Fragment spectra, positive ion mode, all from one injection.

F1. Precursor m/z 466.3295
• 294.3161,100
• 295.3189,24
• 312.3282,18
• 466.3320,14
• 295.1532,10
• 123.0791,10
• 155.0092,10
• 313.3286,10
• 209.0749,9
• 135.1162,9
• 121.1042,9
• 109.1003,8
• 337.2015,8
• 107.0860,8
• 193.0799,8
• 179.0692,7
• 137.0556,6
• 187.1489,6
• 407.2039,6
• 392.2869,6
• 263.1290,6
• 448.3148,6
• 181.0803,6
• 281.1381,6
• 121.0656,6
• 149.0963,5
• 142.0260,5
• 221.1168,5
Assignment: Probably LPE O-18:1, C23H48NO6P, as [M+H]+. Estimated probability 0.81. Retention time: 435 s.
Fragment ions: m/z 107.0860 C8H11+; m/z 109.1003 C8H13+; m/z 135.1162 C10H15+; m/z 142.0260 C2H9NO4P+; m/z 149.0963 C10H13O+; m/z 187.1489 C14H19+; m/z 221.1168 C13H17O3+; m/z 294.3161 C20H40N+; m/z 312.3282 C20H42NO+; m/z 466.3320 precursor

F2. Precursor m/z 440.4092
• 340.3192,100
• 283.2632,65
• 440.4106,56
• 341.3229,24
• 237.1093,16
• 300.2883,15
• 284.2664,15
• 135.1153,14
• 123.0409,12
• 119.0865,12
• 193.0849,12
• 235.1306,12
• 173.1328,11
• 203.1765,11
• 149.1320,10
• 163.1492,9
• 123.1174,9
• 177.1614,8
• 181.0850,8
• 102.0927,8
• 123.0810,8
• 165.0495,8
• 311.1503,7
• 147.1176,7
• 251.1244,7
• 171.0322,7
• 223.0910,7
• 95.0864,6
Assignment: Ion formula probably C27H54NO3+. Estimated probability 0.57. Retention time: 437 s.
Fragment ions: m/z 95.0864 C7H11+; m/z 102.0927 C5H12NO+; m/z 119.0865 C9H11+; m/z 123.0810 C8H11O+; m/z 123.1174 C9H15+; m/z 147.1176 C11H15+; m/z 149.1320 C11H17+; m/z 163.1492 C12H19+; m/z 173.1328 C13H17+; m/z 283.2632 C18H35O2+; m/z 300.2883 C18H38NO2+; m/z 340.3192 C21H42NO2+; m/z 440.4106 precursor

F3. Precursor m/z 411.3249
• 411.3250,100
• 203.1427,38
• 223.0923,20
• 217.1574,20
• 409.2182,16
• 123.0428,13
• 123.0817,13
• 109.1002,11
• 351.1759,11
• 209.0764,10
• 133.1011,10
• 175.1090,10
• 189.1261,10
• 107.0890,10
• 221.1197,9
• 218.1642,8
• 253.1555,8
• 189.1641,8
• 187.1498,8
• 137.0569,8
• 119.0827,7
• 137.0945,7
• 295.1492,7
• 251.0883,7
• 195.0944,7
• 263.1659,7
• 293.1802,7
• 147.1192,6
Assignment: Ion formula probably C28H43O2+. Retention time: 444 s.

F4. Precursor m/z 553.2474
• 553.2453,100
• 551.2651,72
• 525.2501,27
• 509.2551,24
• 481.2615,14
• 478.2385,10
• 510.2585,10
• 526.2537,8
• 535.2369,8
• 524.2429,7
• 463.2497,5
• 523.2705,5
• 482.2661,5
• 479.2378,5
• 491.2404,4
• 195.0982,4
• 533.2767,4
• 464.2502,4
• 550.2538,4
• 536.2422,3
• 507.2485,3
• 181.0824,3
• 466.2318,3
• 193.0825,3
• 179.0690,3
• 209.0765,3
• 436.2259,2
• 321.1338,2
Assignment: Ion formula probably C32H33N4O5+. A better scan would help confirm this. Retention time: 454 s.

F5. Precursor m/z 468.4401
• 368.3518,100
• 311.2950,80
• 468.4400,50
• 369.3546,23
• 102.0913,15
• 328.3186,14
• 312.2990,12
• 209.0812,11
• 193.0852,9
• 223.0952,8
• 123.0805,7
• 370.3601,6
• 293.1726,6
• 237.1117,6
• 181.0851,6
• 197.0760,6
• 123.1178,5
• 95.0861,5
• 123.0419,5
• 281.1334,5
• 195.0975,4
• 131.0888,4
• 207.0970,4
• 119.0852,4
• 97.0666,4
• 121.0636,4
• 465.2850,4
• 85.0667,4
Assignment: [M+H]+ of C29H57NO3; a weak lead is CCCCCCCCCCCCCCCCCC(=O)OCCN1C(C)(C)CC(O)CC1(C)C or something close to it. Likely class: Fatty Acyls. Estimated probability 0.59. Retention time: 479 s.
Fragment ions: m/z 95.0861 C7H11+; m/z 102.0913 C5H12NO+; m/z 119.0852 C9H11+; m/z 123.0805 C8H11O+; m/z 123.1178 C9H15+; m/z 311.2950 C20H39O2+; m/z 328.3186 C20H42NO2+; m/z 368.3518 C23H46NO2+; m/z 468.4400 precursor
Possible structures for C29H57NO3 [M+H]+ (probability): CCCCCCCCCCCCCCCCCC(=O)OCCN1C(C)(C)CC(O)CC1(C)C 59%; something else 41%

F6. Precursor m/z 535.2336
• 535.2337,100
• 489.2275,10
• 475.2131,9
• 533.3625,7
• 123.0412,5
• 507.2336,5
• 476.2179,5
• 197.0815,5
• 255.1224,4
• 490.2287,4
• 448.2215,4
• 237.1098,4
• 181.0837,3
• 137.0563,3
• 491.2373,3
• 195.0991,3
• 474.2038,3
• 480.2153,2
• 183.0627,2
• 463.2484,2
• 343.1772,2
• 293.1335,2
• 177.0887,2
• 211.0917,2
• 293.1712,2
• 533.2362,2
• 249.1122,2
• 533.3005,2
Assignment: Losses from the precursor: CH2O2 to 489.2275, C2H4O2 to 475.2131. Formula: undetermined. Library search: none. Retention time: 483 s.

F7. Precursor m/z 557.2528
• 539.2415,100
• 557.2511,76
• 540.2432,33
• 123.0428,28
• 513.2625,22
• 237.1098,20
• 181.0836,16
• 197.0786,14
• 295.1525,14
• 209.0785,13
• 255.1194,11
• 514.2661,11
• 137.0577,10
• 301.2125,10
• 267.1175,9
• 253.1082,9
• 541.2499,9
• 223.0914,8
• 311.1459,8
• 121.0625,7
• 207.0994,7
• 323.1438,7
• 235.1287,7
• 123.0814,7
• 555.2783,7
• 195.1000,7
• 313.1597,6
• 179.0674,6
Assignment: Losses from the precursor: H2O to 539.2415, CO2 to 513.2625. Fragments with one fitting formula: 123.0814 C8H11O+. Formula: undetermined. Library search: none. Retention time: 491 s.

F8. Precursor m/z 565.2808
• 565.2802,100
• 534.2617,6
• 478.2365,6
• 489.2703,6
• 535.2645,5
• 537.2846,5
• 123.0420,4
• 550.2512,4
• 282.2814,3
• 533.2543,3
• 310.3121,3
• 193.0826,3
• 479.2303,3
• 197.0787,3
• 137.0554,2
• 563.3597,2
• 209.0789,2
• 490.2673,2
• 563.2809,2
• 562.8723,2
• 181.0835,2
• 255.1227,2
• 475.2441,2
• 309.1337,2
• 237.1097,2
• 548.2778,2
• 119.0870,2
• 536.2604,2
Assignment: Ion formula probably C34H37N4O4+. A better scan would help confirm this. Estimated probability 0.71. Retention time: 499 s.
Fragment ions: m/z 309.1337 C17H17N4O2+; m/z 478.2365 C32H32NO3+ loss of C2H5N3O; m/z 479.2303 C31H31N2O3+ loss of C3H6N2O; m/z 533.2543 C33H33N4O3+ loss of CH4O; m/z 537.2846 C33H37N4O3+ loss of CO; m/z 565.2802 precursor
Possible structures for C34H36N4O4 [M+H]+ (probability): CCCCc1nc(C)n(-c2ccc3c(c2)C(O)CC3)c(=O)c1Cc1ccc(-c2ccccc2C(=NOC)NC=O)cc1 22%; C=Cc1c2[nH]c(c1C)C=C1NC(=C3c4[nH]c(c(C)c4C(=O)C3C(=O)OC)C=c3[nH]c(c(C=O)c3CC)=C2)C(CC)C1C 6%; something else 72%

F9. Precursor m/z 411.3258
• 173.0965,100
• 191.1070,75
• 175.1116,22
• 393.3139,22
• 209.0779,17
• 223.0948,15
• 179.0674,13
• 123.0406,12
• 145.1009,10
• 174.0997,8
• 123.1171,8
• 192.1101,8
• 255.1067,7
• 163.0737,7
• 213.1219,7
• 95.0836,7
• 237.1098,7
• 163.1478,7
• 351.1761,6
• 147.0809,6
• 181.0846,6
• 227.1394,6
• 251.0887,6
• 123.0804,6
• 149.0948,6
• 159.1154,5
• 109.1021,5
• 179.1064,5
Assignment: Likely formula C28H42O2 ([M+H]+, ion C28H43O2+). Likely class: Steroids and steroid derivatives. Estimated probability 0.80. Retention time: 501 s.
Fragment ions: m/z 109.1021 C8H13+; m/z 123.0804 C8H11O+; m/z 123.1171 C9H15+; m/z 145.1009 C11H13+; m/z 147.0809 C10H11O+; m/z 163.1478 C12H19+; m/z 173.0965 C12H13O+; m/z 175.1116 C12H15O+; m/z 179.1064 C11H15O2+; m/z 191.1070 C12H15O2+; m/z 393.3139 C28H41O+ loss of H2O
Possible structures (probability): C=C(CCC(C)C1CCC2C3=C(CCC21C)C1(C)CCC(O)CC1=CC3=O)C(C)C as [M+H]+ (in silico) 13%; Ergosterol peroxide, CC(C)C(C)C=CC(C)C1CCC2C1(C)CCC1C23C=CC2(CC(O)CCC12C)OO3 as [M+H-H2O]+ 7%; something else 80%

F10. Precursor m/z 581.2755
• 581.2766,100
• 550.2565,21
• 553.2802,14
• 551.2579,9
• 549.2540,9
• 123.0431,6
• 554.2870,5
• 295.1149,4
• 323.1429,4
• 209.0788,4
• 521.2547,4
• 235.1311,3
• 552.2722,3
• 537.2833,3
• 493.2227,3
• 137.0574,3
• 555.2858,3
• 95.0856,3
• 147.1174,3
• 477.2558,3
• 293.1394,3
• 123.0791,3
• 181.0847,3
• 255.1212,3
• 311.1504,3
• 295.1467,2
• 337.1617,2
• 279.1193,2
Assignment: Losses from the precursor: CO to 553.2802, CO2 to 537.2833, C2H4O2 to 521.2547. Fragments with one fitting formula: 147.1174 C11H15+, 95.0856 C7H11+. Formula: undetermined. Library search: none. Retention time: 502 s.

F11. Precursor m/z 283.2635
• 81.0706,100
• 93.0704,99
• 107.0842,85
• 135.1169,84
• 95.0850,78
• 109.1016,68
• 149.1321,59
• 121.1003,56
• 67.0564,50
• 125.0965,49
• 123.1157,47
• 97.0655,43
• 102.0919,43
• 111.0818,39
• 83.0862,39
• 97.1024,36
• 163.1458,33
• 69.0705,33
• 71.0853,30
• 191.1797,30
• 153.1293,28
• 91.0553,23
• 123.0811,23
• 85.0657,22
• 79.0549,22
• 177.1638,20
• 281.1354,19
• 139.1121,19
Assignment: Likely formula C18H34O2 ([M+H]+, ion C18H35O2+). Estimated probability 0.83. Retention time: 504 s.
Fragment ions: m/z 69.0705 C5H9+; m/z 71.0853 C5H11+; m/z 79.0549 C6H7+; m/z 81.0706 C6H9+; m/z 83.0862 C6H11+; m/z 85.0657 C5H9O+; m/z 91.0553 C7H7+; m/z 93.0704 C7H9+; m/z 95.0850 C7H11+; m/z 97.0655 C6H9O+; m/z 97.1024 C7H13+; m/z 109.1016 C8H13+; m/z 111.0818 C7H11O+; m/z 121.1003 C9H13+; m/z 123.0811 C8H11O+; m/z 123.1157 C9H15+; m/z 125.0965 C8H13O+; m/z 135.1169 C10H15+; m/z 139.1121 C9H15O+; m/z 149.1321 C11H17+

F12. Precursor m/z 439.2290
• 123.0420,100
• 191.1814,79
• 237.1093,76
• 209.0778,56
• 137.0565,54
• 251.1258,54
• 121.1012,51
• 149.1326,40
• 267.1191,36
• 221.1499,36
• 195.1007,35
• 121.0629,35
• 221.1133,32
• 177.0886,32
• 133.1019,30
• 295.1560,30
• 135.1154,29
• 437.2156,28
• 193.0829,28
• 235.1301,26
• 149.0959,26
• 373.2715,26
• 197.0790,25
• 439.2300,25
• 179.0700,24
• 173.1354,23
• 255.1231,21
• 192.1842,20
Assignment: Fragments with one fitting formula: 149.1326 C11H17+, 133.1019 C10H13+, 121.1012 C9H13+. Formula: undetermined. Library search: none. Retention time: 525 s.

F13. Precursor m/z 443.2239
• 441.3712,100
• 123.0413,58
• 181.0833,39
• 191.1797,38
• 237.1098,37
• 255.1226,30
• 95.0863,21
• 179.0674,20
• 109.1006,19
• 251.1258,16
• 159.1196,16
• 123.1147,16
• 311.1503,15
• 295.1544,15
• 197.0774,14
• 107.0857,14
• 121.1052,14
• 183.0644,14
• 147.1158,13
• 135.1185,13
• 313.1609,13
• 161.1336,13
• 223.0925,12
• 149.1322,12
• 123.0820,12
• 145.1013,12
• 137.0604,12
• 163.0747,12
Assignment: Fragments with one fitting formula: 161.1336 C12H17+, 145.1013 C11H13+, 107.0857 C8H11+, 95.0863 C7H11+. Formula: undetermined. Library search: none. Retention time: 525 s.

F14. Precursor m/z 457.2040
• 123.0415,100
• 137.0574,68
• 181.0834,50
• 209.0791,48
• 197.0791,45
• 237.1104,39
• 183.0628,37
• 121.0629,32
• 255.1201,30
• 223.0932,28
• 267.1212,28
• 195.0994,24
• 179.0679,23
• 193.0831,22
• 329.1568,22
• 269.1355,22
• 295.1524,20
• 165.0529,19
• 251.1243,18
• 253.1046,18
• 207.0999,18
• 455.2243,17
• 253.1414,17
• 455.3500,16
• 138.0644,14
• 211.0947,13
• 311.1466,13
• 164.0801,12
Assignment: Likely formula C20H34O10 ([M+Na]+, ion C20H34NaO10+). A better scan would help confirm this. Estimated probability 0.79. Retention time: 531 s.
Fragment ions: m/z 165.0529 C7H10NaO3+; m/z 207.0999 C10H16NaO3+; m/z 211.0947 C9H16NaO4+; m/z 251.1243 C12H20NaO4+; m/z 253.1046 C11H18NaO5+; m/z 253.1414 C12H22NaO4+; m/z 269.1355 C12H22NaO5+; m/z 311.1466 C14H24NaO6+; m/z 329.1568 C14H26NaO7+

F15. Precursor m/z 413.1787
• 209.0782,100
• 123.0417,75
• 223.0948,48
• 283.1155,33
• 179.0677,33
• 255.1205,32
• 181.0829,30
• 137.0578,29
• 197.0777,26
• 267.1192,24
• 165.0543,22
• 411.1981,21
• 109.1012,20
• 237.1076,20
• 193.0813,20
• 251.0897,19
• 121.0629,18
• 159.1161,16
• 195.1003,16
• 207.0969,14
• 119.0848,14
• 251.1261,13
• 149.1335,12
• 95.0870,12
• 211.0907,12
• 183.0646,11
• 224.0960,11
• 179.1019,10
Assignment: Likely formula C18H30O9 ([M+Na]+, ion C18H30NaO9+). Estimated probability 0.78. Retention time: 532 s.
Fragment ions: m/z 109.1012 C8H13+; m/z 119.0848 C9H11+; m/z 149.1335 C11H17+; m/z 159.1161 C12H15+; m/z 165.0543 C9H9O3+; m/z 251.0897 C11H16NaO5+; m/z 251.1261 C12H20NaO4+; m/z 283.1155 C12H20NaO6+

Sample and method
Species: Ceratotherium simum simum
MS platform: maXis
Preparation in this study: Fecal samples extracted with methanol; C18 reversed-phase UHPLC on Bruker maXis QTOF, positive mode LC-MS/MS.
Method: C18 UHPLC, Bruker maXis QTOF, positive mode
Material: feces
Extract: methanol
Data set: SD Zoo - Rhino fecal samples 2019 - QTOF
